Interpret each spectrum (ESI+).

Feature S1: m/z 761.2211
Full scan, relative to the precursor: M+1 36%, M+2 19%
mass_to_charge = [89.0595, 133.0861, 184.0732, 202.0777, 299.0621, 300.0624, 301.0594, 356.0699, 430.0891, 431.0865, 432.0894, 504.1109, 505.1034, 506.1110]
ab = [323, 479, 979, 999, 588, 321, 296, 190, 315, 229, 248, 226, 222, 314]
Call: Not annotated. Observed at 4.9 min. Collision energy 23.

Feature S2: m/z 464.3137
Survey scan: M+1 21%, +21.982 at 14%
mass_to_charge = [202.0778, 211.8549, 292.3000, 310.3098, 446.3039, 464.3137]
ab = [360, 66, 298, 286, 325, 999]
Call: Composition C23H47NO6P+; not identified further. Class: Glycerophospholipids. Estimated probability 0.99. Observed at 5.0 min. Collision energy 23.
Assigned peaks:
- 464.3137 = C23H47NO6P+ (precursor)
- 446.3039 = C23H45NO5P+ loss of H2O
- 310.3098 = C20H40NO+ loss of C3H7O5P
- 292.3000 = C20H38N+ loss of C3H9O6P

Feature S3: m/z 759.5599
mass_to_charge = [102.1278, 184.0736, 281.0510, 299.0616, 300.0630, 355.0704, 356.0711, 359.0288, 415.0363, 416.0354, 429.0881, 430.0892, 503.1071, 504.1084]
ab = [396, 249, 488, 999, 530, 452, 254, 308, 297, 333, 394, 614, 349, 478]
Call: No annotation. The spectrum may be mixed. Observed at 5.1 min. Collision energy 23.

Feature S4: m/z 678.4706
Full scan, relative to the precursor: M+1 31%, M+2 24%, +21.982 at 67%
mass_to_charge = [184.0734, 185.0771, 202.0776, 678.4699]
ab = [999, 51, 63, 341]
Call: Likely the lipid PC 27:1;O (C35H68NO9P, [M+H]+). Estimated probability 0.71. Observed at 5.1 min. Collision energy 23.
Assigned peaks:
- 678.4699 = C35H69NO9P+ (precursor)
- 184.0734 = C5H15NO4P+

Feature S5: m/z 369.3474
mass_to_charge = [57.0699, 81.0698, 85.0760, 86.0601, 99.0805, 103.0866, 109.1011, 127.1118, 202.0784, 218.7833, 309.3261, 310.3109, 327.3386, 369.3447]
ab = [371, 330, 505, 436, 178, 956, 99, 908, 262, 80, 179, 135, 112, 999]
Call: Ion C22H45N2O2+, likely [M+H]+ of C22H44N2O2; structure open. Estimated probability 0.88. The spectrum may be mixed. Observed at 5.4 min. Collision energy 23.
Assigned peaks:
- 369.3447 = C22H45N2O2+ (precursor)
- 310.3109 = C20H40NO+ loss of C2H5NO
- 309.3261 = C20H41N2+ loss of C2H4O2
- 127.1118 = C8H15O+
- 109.1011 = C8H13+
- 103.0866 = C4H11N2O+
- 99.0805 = C6H11O+
- 86.0601 = C4H8NO+
- 85.0760 = C4H9N2+
- 81.0698 = C6H9+
- 57.0699 = C4H9+
Chance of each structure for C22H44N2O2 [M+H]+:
- 0.19 CCCCCCCCCCCCCCCCCC(=O)NCCNC(C)=O (in silico)
- 0.81 not listed

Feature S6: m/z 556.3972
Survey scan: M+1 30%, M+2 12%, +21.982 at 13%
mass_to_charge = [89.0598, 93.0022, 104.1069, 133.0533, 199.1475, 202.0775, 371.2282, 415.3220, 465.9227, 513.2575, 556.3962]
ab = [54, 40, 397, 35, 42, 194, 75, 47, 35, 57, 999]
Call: No annotation. Observed at 4.9 min. Collision energy 23.

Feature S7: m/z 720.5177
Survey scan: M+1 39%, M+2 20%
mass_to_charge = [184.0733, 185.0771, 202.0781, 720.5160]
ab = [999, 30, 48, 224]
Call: Ion formula probably C38H75NO9P+. Estimated probability 0.57. Observed at 6.1 min. Collision energy 23.
Assigned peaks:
- 720.5160 = C38H75NO9P+ (precursor)
- 184.0733 = C5H15NO4P+

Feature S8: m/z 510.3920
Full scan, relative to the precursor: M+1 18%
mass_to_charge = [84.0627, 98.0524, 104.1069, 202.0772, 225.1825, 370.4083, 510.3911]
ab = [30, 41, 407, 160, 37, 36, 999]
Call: Tentatively the lipid LPC O-18:0 (C26H56NO6P, [M+H]+). Estimated probability 0.63. Observed at 5.5 min. Collision energy 23.
Assigned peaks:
- 510.3911 = C26H57NO6P+ (precursor)
- 104.1069 = C5H14NO+

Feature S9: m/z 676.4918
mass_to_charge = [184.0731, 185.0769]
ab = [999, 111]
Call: Ion C36H71NO8P+, likely [M+H]+ of C36H70NO8P; structure open. Class: Glycerophospholipids. Estimated probability 0.81. The spectrum may be mixed. Observed at 6.3 min. Collision energy 23.
Assigned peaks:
- 184.0731 = C5H15NO4P+

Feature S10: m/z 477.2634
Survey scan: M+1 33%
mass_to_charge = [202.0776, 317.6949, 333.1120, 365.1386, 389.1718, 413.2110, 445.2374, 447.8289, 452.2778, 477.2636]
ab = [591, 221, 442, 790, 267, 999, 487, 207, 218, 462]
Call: Ion formula probably C30H37O5+. Estimated probability 0.51. Observed at 5.0 min. Collision energy 23.
Assigned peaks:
- 477.2636 = C30H37O5+ (precursor)
- 445.2374 = C29H33O4+ loss of CH4O
- 413.2110 = C28H29O3+ loss of C2H8O2
- 365.1386 = C22H21O5+ loss of C8H16
- 333.1120 = C21H17O4+ loss of C9H20O
- 202.0776 = C16H10+•
Chance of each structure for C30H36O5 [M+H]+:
- 0.12 CC(C)=CCc1cc(C2CC(=O)c3c(O)c(CC=C(C)C)c(O)c(CC=C(C)C)c3O2)ccc1O
- 0.88 not listed

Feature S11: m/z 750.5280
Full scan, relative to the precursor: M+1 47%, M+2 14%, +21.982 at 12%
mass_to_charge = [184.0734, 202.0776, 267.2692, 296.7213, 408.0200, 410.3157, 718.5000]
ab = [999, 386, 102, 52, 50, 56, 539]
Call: Ion formula probably C39H77NO10P+. Class: Glycerophospholipids. Estimated probability 0.87. Observed at 5.7 min. Collision energy 23.
Assigned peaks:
- 718.5000 = C38H73NO9P+ loss of CH4O
- 184.0734 = C5H15NO4P+

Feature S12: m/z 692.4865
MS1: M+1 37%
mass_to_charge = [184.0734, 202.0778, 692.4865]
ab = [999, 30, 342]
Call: Ion formula probably C36H71NO9P+. Class: Glycerophospholipids. Estimated probability 0.83. Observed at 5.5 min. Collision energy 23.
Assigned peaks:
- 692.4865 = C36H71NO9P+ (precursor)
- 184.0734 = C5H15NO4P+

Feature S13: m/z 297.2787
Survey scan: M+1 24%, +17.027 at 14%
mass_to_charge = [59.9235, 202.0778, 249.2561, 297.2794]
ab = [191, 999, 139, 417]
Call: Composition C19H37O2+; not identified further. This scan alone may not settle the call. Observed at 5.4 min. Collision energy 23.

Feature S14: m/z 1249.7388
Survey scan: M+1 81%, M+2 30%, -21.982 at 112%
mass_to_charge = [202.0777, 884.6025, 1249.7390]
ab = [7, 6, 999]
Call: Tentatively CCCCCCCCCCCCCC=CC(O)C(COC1OC(CO)C(OC2OC(COC3OC(CO)C(O)C(O)C3NC(C)=O)C(O)C(OC3OC(CO)C(O)C(O)C3O)C2O)C(O)C1O)NC(=O)CCCCCCCCCCCCCCC or a related isomer (C60H110N2O23, [M+Na]+). Class: Sphingolipids. Another ion of the same compound would help confirm this. Estimated probability 0.52. Observed at 6.2 min. Collision energy 23.
Assigned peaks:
- 1249.7390 = C60H110N2NaO23+ (precursor)
- 202.0777 = C16H10+•

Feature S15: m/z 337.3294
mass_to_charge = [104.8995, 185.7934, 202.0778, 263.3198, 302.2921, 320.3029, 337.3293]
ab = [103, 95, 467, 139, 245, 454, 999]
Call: Ion formula probably C22H42NO+. The selected precursor is its M+1 isotope peak. Observed at 5.8 min. Collision energy 23.

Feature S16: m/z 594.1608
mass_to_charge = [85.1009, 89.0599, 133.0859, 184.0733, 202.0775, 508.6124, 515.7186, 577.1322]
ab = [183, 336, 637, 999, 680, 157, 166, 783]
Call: Tentative formulas, best first: C30H28NO12+ (score 0.90, explains 85%). If right, neutral C30H24O12, [M+NH4]+. If C30H28NO12+: assigned ions: 577.1322 C30H25O12+, 133.0859 C6H13O3+, 89.0599 C4H9O2+, 85.1009 C6H13+. The spectrum may be mixed. Observed at 5.5 min. Collision energy 23.

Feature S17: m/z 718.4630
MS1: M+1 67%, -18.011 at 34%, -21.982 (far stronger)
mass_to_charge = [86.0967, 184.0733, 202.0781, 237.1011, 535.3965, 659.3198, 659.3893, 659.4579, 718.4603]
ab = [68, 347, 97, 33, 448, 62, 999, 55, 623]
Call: Tentatively the lipid PC 27:0;O2 (C35H70NO10P, [M+Na]+). Estimated probability 0.79. Observed at 5.3 min. Collision energy 23.
Assigned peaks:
- 718.4603 = C35H70NNaO10P+ (precursor)
- 659.3893 = C32H61NaO10P+ loss of C3H9N
- 535.3965 = C30H56NaO6+ loss of C5H14NO4P
- 86.0967 = C5H12N+

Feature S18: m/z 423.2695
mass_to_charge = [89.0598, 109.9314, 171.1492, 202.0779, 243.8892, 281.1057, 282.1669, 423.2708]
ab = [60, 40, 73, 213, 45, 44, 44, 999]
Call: Unassigned. The spectrum may be mixed. Observed at 5.2 min. Collision energy 23.

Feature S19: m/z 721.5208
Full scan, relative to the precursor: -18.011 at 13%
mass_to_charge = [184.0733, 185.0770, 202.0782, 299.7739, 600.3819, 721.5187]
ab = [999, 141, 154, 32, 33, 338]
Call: Likely the lipid PS O-32:1 (C38H74NO9P, [M+H]+). The selected precursor is its M+1 isotope peak. Estimated probability 0.82. Observed at 5.9 min. Collision energy 23.

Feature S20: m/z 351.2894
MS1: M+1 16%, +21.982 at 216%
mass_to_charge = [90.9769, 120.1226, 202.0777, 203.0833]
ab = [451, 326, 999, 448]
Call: Composition C22H39O3+; not identified further. Another ion of the same compound would help confirm this. Much of the strong signal is not assigned to this ion. Observed at 5.5 min. Collision energy 23.

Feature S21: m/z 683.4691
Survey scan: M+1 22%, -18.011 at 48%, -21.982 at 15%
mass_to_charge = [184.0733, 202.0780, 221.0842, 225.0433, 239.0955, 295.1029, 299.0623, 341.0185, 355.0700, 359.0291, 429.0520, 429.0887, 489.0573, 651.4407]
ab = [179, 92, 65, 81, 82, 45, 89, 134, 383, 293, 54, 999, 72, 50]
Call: Likely siloxane background ion. Estimated probability 0.95. Observed at 5.2 min. Collision energy 23.

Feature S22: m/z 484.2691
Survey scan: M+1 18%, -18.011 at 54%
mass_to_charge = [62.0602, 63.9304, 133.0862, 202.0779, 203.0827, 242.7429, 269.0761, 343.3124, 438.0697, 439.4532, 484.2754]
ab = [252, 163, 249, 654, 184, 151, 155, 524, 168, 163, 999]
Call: No confident match or formula. Observed at 5.1 min. Collision energy 23.

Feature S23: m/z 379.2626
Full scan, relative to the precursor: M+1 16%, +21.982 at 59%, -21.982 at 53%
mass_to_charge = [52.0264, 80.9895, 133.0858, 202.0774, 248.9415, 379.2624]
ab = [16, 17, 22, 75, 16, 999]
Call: Tentative formulas, best first: C26H35O2+ (score 0.26, explains 34%). Observed at 5.2 min. Collision energy 23.

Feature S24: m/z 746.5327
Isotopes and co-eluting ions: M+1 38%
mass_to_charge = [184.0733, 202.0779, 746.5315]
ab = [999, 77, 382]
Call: Likely the lipid PC 32:2;O (C40H76NO9P, [M+H]+). Estimated probability 0.72. Observed at 6.0 min. Collision energy 23.
Assigned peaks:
- 746.5315 = C40H77NO9P+ (precursor)
- 184.0733 = C5H15NO4P+

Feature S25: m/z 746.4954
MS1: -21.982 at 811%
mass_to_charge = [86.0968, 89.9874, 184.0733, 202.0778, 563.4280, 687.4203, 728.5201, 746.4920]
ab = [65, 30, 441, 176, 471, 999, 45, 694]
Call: Neutral losses: C3H9N to 687.4203. Observed at 5.6 min. Collision energy 23.

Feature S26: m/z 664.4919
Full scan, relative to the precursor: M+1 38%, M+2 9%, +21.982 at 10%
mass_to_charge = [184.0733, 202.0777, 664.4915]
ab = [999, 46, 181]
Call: Likely the lipid PC 27:0 (C35H70NO8P, [M+H]+). Estimated probability 0.72. Observed at 6.3 min. Collision energy 23.
Assigned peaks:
- 664.4915 = C35H71NO8P+ (precursor)
- 184.0733 = C5H15NO4P+

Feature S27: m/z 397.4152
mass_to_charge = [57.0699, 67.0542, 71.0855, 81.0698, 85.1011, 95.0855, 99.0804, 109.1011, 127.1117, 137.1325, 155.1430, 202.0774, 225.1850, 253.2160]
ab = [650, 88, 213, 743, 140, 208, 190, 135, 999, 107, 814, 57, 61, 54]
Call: No annotation. The spectrum may be mixed. Observed at 6.1 min. Collision energy 23.

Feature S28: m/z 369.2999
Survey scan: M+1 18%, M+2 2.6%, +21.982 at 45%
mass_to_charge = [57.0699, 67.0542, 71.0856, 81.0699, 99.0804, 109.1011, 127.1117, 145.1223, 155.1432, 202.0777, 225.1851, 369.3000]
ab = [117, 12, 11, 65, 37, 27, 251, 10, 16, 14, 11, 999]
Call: Ion formula probably C22H41O4+. Observed at 5.2 min. Collision energy 23.
Assigned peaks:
- 369.3000 = C22H41O4+ (precursor)
- 225.1851 = C14H25O2+ loss of C8H16O2
- 155.1432 = C10H19O+
- 127.1117 = C8H15O+
- 109.1011 = C8H13+
- 99.0804 = C6H11O+
- 81.0699 = C6H9+
- 71.0856 = C5H11+
- 67.0542 = C5H7+
- 57.0699 = C4H9+

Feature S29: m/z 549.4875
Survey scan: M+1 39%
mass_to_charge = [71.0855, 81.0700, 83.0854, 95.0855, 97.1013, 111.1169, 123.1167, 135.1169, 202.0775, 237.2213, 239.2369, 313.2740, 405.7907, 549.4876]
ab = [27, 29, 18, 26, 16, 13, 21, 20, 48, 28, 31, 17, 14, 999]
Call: Ion formula probably C35H65O4+. Estimated probability 0.87. Observed at 6.3 min. Collision energy 23.
Assigned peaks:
- 549.4876 = C35H65O4+ (precursor)
- 313.2740 = C19H37O3+
- 239.2369 = C16H31O+
- 237.2213 = C16H29O+
- 135.1169 = C10H15+
- 123.1167 = C9H15+
- 111.1169 = C8H15+
- 97.1013 = C7H13+
- 95.0855 = C7H11+
- 83.0854 = C6H11+
- 81.0700 = C6H9+
- 71.0855 = C5H11+

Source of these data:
Organism or sample type: Homo sapiens
MS platform: Thermo Orbitrap Exploris 240
Run details: treatment: HCMV infection (TB40/E-GFP); material: cultured fibroblast cells; time: 24 hours post infection; strain: HFF-hTERT fibroblasts; chromatography: Reversed phase; Phenomenex Kinetex C18 (100 x 2.1mm,2.6um)
Title: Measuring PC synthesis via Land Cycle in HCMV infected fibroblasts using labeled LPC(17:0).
